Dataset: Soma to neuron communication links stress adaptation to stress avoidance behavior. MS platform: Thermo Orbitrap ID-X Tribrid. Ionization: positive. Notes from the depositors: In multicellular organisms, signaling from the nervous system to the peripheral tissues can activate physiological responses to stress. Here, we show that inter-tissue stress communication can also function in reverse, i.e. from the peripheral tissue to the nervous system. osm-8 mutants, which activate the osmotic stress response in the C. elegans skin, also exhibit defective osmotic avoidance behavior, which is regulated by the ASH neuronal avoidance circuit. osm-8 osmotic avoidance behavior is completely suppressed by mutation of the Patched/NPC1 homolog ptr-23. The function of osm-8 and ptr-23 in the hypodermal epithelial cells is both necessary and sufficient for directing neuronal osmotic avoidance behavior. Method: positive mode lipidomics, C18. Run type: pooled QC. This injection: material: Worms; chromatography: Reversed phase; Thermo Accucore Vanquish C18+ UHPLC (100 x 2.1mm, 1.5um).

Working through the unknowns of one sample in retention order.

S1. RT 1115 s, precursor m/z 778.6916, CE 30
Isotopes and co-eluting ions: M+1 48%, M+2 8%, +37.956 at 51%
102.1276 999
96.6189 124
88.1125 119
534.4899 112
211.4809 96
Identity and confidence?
Tentative composition C48H92NO6+. Estimated probability 0.66.

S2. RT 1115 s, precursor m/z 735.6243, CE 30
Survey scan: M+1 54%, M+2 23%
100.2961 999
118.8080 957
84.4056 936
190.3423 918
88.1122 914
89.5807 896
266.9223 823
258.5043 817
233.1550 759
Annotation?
Tentative composition C44H83N2O6+. This ion alone may not settle the call. Some main peaks are unassigned, so the spectrum may be mixed.

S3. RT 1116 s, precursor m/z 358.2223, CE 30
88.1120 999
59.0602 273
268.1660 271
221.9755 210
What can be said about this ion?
Tentative composition C18H32NO6+. This scan alone may not settle the call. Estimated probability 0.76. The spectrum may be mixed.
Peak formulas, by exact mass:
  88.1120 C5H14N+
  268.1660 C15H24O4+•

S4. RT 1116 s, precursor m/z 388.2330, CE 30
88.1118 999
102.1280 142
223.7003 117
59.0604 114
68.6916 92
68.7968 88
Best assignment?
Tentative composition C19H34NO7+. This scan alone may not settle the call. Estimated probability 0.84. The spectrum may be mixed.
Peak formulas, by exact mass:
  88.1118 C5H14N+
  102.1280 C6H16N+

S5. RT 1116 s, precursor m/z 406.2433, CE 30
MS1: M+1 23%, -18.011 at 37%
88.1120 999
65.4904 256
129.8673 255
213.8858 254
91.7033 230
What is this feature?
Tentative composition C19H36NO8+. This ion alone may not settle the call. Estimated probability 0.74.
Peak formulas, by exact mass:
  88.1120 C5H14N+

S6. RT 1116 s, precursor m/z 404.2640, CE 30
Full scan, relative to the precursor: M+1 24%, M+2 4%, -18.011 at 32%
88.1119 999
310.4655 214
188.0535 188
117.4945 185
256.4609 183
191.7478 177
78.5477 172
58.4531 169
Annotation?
Tentative composition C20H38NO7+. This scan alone may not settle the call.

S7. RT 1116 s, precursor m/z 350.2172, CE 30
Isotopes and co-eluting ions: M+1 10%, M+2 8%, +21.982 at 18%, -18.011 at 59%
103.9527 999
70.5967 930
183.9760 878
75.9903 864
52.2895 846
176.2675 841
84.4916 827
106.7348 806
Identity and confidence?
The ion is C16H32NO7+. This scan alone may not settle the call. Some main peaks are unassigned, so the spectrum may be mixed.

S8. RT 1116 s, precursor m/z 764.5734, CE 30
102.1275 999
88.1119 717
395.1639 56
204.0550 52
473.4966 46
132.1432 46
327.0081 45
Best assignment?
Small ions: 102.1275 C6H16N+, 88.1119 C5H14N+. The spectrum may be mixed.

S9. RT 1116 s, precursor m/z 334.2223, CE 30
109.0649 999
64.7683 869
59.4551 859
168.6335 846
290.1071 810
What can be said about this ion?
Tentative composition C16H32NO6+. This scan alone may not settle the call. Some main peaks are unassigned, so the spectrum may be mixed. The spectrum may be mixed.

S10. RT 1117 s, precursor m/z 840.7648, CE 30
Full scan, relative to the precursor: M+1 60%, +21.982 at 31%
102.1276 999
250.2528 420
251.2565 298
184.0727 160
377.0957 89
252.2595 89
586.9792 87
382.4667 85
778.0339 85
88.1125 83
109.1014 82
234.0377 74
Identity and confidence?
Small ions: 109.1014 C8H13+, 102.1276 C6H16N+.

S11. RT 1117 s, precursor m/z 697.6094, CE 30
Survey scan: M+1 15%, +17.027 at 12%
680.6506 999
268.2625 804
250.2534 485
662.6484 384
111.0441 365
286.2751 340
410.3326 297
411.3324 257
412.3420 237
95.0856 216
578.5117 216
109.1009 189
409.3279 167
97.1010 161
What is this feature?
Tentative composition C41H81N2O6+. This ion alone may not settle the call. Estimated probability 0.72.
Peak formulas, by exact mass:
  95.0856 C7H11+
  97.1010 C7H13+
  109.1009 C8H13+
  111.0441 C6H7O2+
  250.2534 C17H32N+
  268.2625 C17H34NO+
  412.3420 C24H46NO4+
  578.5117 C36H68NO4+

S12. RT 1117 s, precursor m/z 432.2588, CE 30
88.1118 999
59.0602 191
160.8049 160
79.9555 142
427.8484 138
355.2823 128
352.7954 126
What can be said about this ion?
Small ions: 88.1118 C5H14N+, 59.0602 C2H7N2+. The spectrum may be mixed.

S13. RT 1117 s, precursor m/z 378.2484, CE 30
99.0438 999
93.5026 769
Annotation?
Tentative composition C18H36NO7+. This scan alone may not settle the call. Estimated probability 0.87. The spectrum may be mixed.
Peak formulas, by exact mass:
  99.0438 C5H7O2+

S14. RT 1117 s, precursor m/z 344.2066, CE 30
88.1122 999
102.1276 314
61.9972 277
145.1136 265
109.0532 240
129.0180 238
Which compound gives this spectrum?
Tentative composition C17H30NO6+. This ion alone may not settle the call. Estimated probability 0.87. The spectrum may be mixed.
Peak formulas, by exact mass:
  88.1122 C5H14N+
  102.1276 C6H16N+
  129.0180 C5H5O4+

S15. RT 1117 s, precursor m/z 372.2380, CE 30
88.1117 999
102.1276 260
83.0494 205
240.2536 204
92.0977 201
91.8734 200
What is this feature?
Small ions: 102.1276 C6H16N+, 88.1117 C5H14N+, 83.0494 C5H7O+. The spectrum may be mixed.

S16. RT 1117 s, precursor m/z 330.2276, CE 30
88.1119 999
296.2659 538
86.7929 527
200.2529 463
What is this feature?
The ion is C17H32NO5+. This scan alone may not settle the call. Some main peaks are unassigned, so the spectrum may be mixed. The spectrum may be mixed.

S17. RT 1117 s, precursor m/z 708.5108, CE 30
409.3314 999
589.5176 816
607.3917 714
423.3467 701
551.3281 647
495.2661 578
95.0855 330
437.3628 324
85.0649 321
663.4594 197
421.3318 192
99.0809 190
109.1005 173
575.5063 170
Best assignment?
Small ions: 109.1005 C8H13+, 95.0855 C7H11+, 85.0649 C5H9O+. The spectrum may be mixed.

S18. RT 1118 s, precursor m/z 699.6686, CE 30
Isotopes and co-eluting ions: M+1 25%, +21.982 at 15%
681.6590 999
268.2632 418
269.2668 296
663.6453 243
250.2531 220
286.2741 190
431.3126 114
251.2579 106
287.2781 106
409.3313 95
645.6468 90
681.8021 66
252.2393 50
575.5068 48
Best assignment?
The ion is C43H88NO5+. The selected precursor is its M+1 isotope peak.

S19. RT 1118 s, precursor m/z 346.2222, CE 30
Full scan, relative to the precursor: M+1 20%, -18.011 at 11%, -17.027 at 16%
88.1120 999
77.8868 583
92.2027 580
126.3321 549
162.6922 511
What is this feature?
Tentative composition C17H32NO6+. This scan alone may not settle the call. Some main peaks are unassigned, so the spectrum may be mixed.

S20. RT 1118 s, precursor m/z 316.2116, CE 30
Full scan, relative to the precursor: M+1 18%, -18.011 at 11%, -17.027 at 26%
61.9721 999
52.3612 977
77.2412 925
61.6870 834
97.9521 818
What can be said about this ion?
Tentative composition C16H30NO5+. This scan alone may not settle the call. Some main peaks are unassigned, so the spectrum may be mixed.

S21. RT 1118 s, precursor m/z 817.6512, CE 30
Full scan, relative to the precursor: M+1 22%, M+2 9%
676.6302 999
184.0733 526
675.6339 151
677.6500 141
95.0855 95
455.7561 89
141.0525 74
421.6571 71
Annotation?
Tentative composition C46H91NO8P+. The selected precursor is its M+1 isotope peak.

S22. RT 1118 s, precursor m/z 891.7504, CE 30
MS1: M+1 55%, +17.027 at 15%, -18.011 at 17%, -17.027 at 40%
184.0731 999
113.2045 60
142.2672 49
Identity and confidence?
Tentative composition C50H104N2O8P+. This scan alone may not settle the call. Estimated probability 0.70.
Peak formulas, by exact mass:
  184.0731 C5H15NO4P+

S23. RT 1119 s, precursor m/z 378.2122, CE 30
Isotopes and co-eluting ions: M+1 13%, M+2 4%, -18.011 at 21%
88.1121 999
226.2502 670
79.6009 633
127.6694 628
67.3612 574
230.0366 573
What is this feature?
Tentative composition C17H32NO8+. This scan alone may not settle the call. Some main peaks are unassigned, so the spectrum may be mixed.

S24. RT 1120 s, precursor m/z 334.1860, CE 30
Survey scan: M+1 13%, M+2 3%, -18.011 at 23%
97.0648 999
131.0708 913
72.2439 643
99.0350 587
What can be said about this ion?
Tentative composition C15H28NO7+. This scan alone may not settle the call. Estimated probability 0.89.
Peak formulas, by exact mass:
  97.0648 C6H9O+
  131.0708 C6H11O3+

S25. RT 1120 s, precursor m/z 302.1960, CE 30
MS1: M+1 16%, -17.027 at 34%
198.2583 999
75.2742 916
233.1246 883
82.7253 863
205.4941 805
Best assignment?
Tentative composition C15H28NO5+. This scan alone may not settle the call. Some main peaks are unassigned, so the spectrum may be mixed.

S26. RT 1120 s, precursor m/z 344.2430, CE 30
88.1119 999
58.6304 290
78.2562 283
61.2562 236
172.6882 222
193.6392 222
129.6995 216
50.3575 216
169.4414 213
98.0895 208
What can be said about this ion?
Tentative composition C18H34NO5+. This scan alone may not settle the call. Some main peaks are unassigned, so the spectrum may be mixed. The spectrum may be mixed.

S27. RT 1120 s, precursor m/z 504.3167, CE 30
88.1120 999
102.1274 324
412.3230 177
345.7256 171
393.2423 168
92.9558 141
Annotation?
Small ions: 102.1274 C6H16N+, 88.1120 C5H14N+. The spectrum may be mixed.

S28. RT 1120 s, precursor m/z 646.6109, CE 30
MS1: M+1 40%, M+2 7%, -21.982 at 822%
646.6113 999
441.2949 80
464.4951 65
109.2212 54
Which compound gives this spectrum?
The ion is C40H81NNaO3+. This ion alone may not settle the call.

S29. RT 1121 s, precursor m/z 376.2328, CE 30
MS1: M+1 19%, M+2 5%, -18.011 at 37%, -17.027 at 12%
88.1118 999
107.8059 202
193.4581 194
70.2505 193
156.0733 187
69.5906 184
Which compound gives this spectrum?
Tentative composition C18H34NO7+. This scan alone may not settle the call. Estimated probability 0.83.
Peak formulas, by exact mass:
  88.1118 C5H14N+
